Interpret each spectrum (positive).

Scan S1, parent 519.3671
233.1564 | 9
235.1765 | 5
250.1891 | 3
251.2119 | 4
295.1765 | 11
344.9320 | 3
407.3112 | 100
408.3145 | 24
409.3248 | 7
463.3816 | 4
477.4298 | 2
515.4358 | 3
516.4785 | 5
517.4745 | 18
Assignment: C29H52NaO6+; most likely C29H52O6 as [M+Na]+. No structure assigned. This scan alone may not settle the call. Elutes at 344 s.
Peaks:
- 233.1564: C15H21O2+
- 407.3112: C23H44NaO4+ loss of C6H8O2

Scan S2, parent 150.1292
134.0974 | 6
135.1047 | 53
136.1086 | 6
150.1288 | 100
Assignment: Best ion formula, uncertain: C10H16N+. This scan alone may not settle the call. Elutes at 317 s.
Peaks:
- 134.0974: C9H12N+ loss of CH4
- 150.1288: C10H16N+ precursor

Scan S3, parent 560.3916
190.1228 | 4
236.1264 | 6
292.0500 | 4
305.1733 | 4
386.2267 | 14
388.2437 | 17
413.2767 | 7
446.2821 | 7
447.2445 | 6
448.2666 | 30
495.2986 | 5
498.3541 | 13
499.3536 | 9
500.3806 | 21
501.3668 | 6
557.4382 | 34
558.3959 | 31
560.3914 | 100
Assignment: C31H55NNaO6+; most likely C31H55NO6 as [M+Na]+. No structure assigned. This scan alone may not settle the call. Elutes at 317 s.
Peaks:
- 236.1264: C11H19NNaO3+
- 388.2437: C21H35NNaO4+ loss of C10H20O2
- 448.2666: C23H39NNaO6+ loss of C8H16
- 498.3541: C29H49NNaO4+ loss of C2H6O2
- 500.3806: C31H50NO4+ loss of H5NaO2
- 560.3914: C31H55NNaO6+ precursor

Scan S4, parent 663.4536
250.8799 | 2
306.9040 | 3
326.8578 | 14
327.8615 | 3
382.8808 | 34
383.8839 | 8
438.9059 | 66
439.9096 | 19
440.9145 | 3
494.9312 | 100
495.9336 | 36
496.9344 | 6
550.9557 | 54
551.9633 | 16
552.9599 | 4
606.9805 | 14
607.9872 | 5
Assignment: Ion formula C42H64O4P+; adduct and structure open. This scan alone may not settle the call. Much of the strong signal is not assigned to this ion. Elutes at 450 s.

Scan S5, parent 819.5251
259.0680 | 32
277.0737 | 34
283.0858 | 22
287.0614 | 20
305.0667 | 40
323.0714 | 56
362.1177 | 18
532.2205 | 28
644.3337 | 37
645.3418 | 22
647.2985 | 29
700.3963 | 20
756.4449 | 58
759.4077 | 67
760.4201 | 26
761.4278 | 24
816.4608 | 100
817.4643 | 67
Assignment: Best ion formula, uncertain: C44H76NaO12+. This scan alone may not settle the call. Elutes at 355 s.

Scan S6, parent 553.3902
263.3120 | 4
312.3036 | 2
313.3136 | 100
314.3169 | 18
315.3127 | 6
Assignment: Best ion formula, uncertain: C30H58NaO5S+. This scan alone may not settle the call. Elutes at 366 s.
Peaks:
- 313.3136: C20H41O2+
- 315.3127: C20H43S+
Ranked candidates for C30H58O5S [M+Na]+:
- Didodecyl 3,3'-sulphinylbispropionate, CCCCCCCCCCCCOC(=O)CC[S+]([O-])CCC(=O)OCCCCCCCCCCCC: 24%
- something else: 76%

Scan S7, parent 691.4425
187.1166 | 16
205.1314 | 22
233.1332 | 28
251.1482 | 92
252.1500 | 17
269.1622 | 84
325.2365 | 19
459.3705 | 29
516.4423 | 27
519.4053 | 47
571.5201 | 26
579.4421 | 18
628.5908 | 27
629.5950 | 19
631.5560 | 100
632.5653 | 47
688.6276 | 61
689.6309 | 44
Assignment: Best ion formula, uncertain: C37H64NaO10+. This scan alone may not settle the call. Elutes at 332 s.

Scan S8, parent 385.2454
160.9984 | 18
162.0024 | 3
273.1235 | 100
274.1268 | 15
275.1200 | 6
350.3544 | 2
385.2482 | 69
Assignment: C19H37N4S2+; most likely C19H36N4S2 as [M+H]+. No structure assigned. Elutes at 328 s.
Peaks:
- 273.1235: C11H21N4S2+ loss of C8H16
- 385.2482: C19H37N4S2+ precursor
Ranked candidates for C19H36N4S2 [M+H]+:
- 4,6-bis(octylsulfanyl)-1,3,5-triazin-2-amine, CCCCCCCCSc1nc(N)nc(SCCCCCCCC)n1: 23%
- 6-(dioctylamino)-1H-1,3,5-triazine-2,4-dithione, CCCCCCCCN(CCCCCCCC)c1nc(=S)[nH]c(=S)[nH]1: 9%
- CCCCC(CC)CSc1nc(N)nc(SCC(CC)CCCC)n1 (in silico): 7%
- 6-[bis(2-ethylhexyl)amino]-1H-1,3,5-triazine-2,4-dithione, CCCCC(CC)CN(CC(CC)CCCC)c1nc(=S)[nH]c(=S)[nH]1: 3%
- something else: 58%

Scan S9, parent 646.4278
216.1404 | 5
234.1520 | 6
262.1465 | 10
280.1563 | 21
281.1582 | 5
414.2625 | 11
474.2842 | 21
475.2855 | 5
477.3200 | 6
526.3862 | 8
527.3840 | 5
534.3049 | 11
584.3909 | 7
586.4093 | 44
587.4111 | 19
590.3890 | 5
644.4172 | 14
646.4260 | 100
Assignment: Best ion formula, uncertain: C35H61NNaO8+. Elutes at 313 s.
Peaks:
- 216.1404: C14H18NO+
- 234.1520: C14H20NO2+
- 262.1465: C15H20NO3+
- 414.2625: C23H37NNaO4+
- 474.2842: C25H41NNaO6+ loss of C10H20O2
- 534.3049: C27H45NNaO8+ loss of C8H16
- 586.4093: C33H57NNaO6+ loss of C2H4O2
- 646.4260: C35H61NNaO8+ precursor

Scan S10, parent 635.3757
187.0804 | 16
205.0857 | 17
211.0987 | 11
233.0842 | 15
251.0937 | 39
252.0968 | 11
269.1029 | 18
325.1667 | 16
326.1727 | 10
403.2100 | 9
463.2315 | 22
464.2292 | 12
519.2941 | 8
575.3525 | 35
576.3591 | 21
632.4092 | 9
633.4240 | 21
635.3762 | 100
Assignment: Best ion formula, uncertain: C33H56NaO10+. This scan alone may not settle the call. Elutes at 294 s.
Peaks:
- 211.0987: C11H15O4+
- 233.0842: C13H13O4+
- 251.0937: C13H15O5+
- 403.2100: C21H32NaO6+
- 463.2315: C23H36NaO8+ loss of C10H20O2
- 519.2941: C27H44NaO8+ loss of C6H12O2
- 575.3525: C31H52NaO8+ loss of C2H4O2
- 635.3762: C33H56NaO10+ precursor

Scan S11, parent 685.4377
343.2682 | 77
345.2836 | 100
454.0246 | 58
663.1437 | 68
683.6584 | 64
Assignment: Ion formula C42H63NaO4P+; adduct and structure open. This ion alone may not settle the call. Elutes at 460 s.

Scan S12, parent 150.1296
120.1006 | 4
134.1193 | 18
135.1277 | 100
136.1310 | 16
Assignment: Best ion formula, uncertain: C10H16N+. This scan alone may not settle the call. Elutes at 382 s.

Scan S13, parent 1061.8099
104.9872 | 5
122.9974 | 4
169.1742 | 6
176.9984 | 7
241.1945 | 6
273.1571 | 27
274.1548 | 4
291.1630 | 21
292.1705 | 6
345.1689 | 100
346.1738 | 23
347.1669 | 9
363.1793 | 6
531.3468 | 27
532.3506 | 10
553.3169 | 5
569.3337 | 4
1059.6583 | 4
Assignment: Best ion formula, uncertain: C60H117O10S2+. This ion alone may not settle the call. Elutes at 363 s.
Peaks:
- 241.1945: C18H25+

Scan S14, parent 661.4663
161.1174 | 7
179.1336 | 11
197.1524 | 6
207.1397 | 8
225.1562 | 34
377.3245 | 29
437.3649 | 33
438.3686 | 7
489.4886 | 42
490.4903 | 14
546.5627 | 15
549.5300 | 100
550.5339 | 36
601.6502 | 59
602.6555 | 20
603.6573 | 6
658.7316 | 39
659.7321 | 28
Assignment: Best ion formula, uncertain: C37H66NaO8+. This scan alone may not settle the call. Elutes at 377 s.

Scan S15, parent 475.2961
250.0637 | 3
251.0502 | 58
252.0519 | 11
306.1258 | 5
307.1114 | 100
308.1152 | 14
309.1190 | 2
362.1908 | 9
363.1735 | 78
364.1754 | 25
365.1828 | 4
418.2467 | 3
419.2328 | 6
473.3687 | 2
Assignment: Tentatively bis(2,4-ditert-butylphenyl) hydrogen phosphate, CC(C)(C)c1ccc(OP(=O)(O)Oc2ccc(C(C)(C)C)cc2C(C)(C)C)c(C(C)(C)C)c1 (C28H43O4P, [M+H]+). Class: Organic phosphoric acids and derivatives. Elutes at 278 s.
Peaks:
- 307.1114: C16H20O4P+ loss of C12H24
- 363.1735: C20H28O4P+ loss of C8H16
- 419.2328: C24H36O4P+ loss of C4H8
Ranked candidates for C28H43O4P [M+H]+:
- bis(2,4-ditert-butylphenyl) hydrogen phosphate, CC(C)(C)c1ccc(OP(=O)(O)Oc2ccc(C(C)(C)C)cc2C(C)(C)C)c(C(C)(C)C)c1: 56%
- something else: 44%

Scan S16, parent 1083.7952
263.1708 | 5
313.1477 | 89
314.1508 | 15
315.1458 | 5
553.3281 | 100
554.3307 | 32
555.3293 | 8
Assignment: Best ion formula, uncertain: C60H116NaO10S2+. This ion alone may not settle the call. Much of the strong signal is not assigned to this ion. Elutes at 361 s.

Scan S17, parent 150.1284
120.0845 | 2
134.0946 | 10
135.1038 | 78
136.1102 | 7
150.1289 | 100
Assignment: Best ion formula, uncertain: C10H16N+. Elutes at 543 s.

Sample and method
Listed for the study as a whole: unidentified soil organisms, unidentified plant colonizing microorganisms
Mass spectrometer: micrOTOF-Q II
Preparation in this study: Swabs soaked in ethyl acetate used to sample plant surfaces and soil; extracts analysed by LC-MS on a micrOTOF-Q II.
Run details: extract: ethyl acetate; material: leaf swab
Data set: Tomato Plant 3D Swabs with controls
Tags: plants, microbiome, soil
